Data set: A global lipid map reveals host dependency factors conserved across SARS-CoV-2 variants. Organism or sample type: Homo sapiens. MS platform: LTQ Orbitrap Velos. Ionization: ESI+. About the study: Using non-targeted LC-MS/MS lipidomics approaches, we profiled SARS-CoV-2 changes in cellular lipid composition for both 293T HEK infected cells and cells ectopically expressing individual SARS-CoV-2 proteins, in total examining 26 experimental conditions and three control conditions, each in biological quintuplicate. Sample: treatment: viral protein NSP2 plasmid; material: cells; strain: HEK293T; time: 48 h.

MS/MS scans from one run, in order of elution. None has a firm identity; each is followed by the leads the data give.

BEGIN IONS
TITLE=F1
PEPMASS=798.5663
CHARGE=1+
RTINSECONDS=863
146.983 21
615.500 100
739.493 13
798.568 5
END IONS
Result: Ion C42H82NNaO9P+, likely [M+Na]+ of C42H82NO9P; structure open.
Peaks: m/z 798.568 C42H82NNaO9P+ precursor; m/z 739.493 C39H73NaO9P+; m/z 146.983 C2H5NaO4P+

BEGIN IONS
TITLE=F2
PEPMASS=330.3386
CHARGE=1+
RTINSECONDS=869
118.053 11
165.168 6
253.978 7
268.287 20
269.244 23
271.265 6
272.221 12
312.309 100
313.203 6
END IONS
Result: Best ion formula, uncertain: C20H44NO2+. Some main peaks are unassigned, so the spectrum may be mixed.

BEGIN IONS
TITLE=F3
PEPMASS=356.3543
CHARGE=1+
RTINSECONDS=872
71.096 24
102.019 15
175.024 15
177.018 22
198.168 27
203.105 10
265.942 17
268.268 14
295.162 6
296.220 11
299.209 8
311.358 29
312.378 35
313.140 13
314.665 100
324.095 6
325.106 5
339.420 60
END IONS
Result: Best ion formula, uncertain: C22H46NO2+. Some main peaks are unassigned, so the spectrum may be mixed.

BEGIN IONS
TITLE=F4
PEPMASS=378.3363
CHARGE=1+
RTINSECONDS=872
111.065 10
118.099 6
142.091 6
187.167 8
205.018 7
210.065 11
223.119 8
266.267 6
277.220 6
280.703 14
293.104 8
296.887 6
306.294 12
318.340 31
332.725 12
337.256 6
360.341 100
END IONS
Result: Composition C22H45NNaO2+; not identified further. This ion alone may not settle the call. Some main peaks are unassigned, so the spectrum may be mixed.

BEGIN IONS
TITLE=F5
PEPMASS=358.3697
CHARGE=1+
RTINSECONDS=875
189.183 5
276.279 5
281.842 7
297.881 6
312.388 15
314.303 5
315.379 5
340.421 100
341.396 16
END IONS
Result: Best ion formula, uncertain: C22H48NO2+. A better scan would help confirm this. Some main peaks are unassigned, so the spectrum may be mixed.

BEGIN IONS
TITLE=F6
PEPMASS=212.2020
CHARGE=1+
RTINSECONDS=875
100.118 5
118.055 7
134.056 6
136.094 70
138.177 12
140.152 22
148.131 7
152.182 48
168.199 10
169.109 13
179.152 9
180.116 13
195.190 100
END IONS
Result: Best ion formula, uncertain: C13H26NO+. Some main peaks are unassigned, so the spectrum may be mixed.

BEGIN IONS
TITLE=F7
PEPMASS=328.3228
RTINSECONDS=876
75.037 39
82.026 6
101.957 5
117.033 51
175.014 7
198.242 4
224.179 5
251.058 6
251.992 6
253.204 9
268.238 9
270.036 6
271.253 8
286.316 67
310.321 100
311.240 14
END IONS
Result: Best ion formula, uncertain: C20H42NO2+. Some main peaks are unassigned, so the spectrum may be mixed.

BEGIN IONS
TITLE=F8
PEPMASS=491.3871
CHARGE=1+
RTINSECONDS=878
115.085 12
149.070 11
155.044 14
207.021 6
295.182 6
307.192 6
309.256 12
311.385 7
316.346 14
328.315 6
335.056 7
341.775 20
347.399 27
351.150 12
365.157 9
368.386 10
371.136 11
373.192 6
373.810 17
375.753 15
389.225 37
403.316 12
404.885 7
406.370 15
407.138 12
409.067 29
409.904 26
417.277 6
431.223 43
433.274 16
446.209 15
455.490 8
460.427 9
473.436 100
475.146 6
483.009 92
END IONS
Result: Composition C29H51N2O4+; not identified further. A better scan would help confirm this. Some main peaks are unassigned, so the spectrum may be mixed.

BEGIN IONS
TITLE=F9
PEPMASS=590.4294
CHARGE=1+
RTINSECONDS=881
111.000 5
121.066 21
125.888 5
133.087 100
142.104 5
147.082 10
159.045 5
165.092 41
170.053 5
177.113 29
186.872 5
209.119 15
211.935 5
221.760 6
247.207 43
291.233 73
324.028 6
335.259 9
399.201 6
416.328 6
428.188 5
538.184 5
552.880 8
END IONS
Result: Tentatively CCCCCCCCCc1ccc(OCCOCCOCCOCCOCCOCCOCCOCCO)cc1 or a related isomer (C31H56O9, [M+NH4]+).
Candidates for C31H56O9 [M+NH4]+, with the chance of each: 33% CCCCCCCCCc1ccc(OCCOCCOCCOCCOCCOCCOCCOCCO)cc1; 4% CCC(C)CCC(CC)c1ccc(OCCOCCOCCOCCOCCOCCOCCOCCO)cc1; 4% CCCCCCC(C)(C)c1ccc(OCCOCCOCCOCCOCCOCCOCCOCCO)cc1; 3% CCCCC(CCCC)c1ccc(OCCOCCOCCOCCOCCOCCOCCOCCO)cc1; 56% not listed
Peaks: m/z 291.233 C19H31O2+; m/z 247.207 C17H27O+; m/z 209.119 C12H17O3+; m/z 165.092 C10H13O2+; m/z 159.045 C10H7O2+; m/z 147.082 C10H11O+; m/z 121.066 C8H9O+

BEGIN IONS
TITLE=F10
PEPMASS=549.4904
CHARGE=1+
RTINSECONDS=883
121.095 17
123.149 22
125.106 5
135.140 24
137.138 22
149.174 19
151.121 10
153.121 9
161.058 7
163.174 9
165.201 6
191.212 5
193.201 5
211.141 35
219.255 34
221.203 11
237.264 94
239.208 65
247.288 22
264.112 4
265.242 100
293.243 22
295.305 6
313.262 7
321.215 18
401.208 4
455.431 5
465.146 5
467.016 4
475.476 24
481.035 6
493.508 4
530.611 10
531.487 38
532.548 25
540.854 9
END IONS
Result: Composition C35H65O4+; not identified further. A better scan would help confirm this. Some main peaks are unassigned, so the spectrum may be mixed.

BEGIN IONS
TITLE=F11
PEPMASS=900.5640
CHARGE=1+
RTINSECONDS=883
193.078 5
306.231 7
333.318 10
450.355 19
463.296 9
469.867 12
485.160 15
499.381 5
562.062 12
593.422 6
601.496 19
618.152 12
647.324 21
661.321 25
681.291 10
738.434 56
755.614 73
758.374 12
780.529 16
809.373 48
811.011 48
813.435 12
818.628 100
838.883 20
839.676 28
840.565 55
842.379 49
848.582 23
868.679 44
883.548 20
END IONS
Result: Best ion formula, uncertain: C47H83NO13P+. A better scan would help confirm this. Some main peaks are unassigned, so the spectrum may be mixed.

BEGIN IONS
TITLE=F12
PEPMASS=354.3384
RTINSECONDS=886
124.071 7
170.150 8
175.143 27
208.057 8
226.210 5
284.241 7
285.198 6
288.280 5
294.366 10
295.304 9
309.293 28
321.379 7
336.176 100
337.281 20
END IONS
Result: Best ion formula, uncertain: C22H44NO2+. Some main peaks are unassigned, so the spectrum may be mixed.

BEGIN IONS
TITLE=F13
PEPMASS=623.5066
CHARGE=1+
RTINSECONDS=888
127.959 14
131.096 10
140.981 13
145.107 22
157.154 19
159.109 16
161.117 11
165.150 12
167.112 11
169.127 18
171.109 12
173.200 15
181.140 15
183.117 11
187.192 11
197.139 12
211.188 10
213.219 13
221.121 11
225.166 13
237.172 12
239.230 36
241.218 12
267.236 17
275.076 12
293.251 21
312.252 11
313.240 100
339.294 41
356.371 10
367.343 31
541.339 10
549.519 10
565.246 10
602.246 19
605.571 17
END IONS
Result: Best ion formula, uncertain: C41H67O4+. Some main peaks are unassigned, so the spectrum may be mixed.

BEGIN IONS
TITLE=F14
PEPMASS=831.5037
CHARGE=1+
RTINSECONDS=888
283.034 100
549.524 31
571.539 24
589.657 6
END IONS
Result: Composition C41H77NaO13P+; not identified further. A better scan would help confirm this.

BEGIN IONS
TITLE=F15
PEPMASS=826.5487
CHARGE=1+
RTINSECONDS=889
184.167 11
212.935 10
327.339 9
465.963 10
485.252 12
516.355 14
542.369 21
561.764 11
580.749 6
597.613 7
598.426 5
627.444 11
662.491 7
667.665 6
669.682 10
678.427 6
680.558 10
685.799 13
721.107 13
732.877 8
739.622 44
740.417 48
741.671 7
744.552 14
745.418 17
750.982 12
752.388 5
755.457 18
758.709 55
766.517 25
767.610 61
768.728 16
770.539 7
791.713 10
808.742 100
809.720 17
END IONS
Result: Best ion formula, uncertain: C41H81NO13P+. This ion alone may not settle the call. Some main peaks are unassigned, so the spectrum may be mixed.

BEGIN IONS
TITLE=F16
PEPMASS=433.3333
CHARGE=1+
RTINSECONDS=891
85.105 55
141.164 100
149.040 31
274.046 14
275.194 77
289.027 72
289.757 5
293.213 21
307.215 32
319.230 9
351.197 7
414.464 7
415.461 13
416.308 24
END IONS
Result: Best ion formula, uncertain: C27H45O4+. Some main peaks are unassigned, so the spectrum may be mixed.
